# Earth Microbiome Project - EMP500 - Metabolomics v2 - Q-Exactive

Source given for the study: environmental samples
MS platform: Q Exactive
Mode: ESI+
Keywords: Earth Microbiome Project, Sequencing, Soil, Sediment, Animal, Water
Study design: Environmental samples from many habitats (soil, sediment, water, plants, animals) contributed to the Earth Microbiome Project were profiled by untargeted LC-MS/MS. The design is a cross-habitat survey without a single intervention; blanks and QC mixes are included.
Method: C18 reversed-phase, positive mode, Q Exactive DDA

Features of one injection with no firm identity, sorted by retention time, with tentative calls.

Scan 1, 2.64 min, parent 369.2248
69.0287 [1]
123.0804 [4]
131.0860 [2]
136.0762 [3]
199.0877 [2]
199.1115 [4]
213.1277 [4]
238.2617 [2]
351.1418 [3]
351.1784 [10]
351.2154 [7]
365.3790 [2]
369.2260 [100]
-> Low-mass fragments fit 136.0762 C8H10NO+, 123.0804 C8H11O+. No formula scored well. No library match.

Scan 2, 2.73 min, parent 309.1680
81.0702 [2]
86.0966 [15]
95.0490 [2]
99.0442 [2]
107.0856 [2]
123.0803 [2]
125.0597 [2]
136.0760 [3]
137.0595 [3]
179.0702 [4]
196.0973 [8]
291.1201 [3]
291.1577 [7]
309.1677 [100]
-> Neutral losses: H2O to 291.1577. Low-mass fragments fit 136.0760 C8H10NO+, 123.0803 C8H11O+, 86.0966 C5H12N+. No formula scored well. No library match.

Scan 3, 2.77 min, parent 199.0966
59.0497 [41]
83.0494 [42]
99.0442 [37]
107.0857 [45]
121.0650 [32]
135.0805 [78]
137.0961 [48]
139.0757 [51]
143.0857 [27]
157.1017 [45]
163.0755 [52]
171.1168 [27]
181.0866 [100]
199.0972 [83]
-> Neutral losses: H2O to 181.0866, 2 H2O to 163.0755, C2H4O2 to 139.0757, CH2O2 + H2O to 135.0805. Ion C10H15O4+, likely [M+H]+ of C10H14O4; structure open. (p = 0.82).
Chance of each structure for C10H14O4 [M+H]+: Cephalosporolide B, CC1CCC(=O)C=CC(O)CC(=O)O1 0.07; Decarestrictine A, CC1CC2OC2C=CC(O)CC(=O)O1 0.04; other 0.89
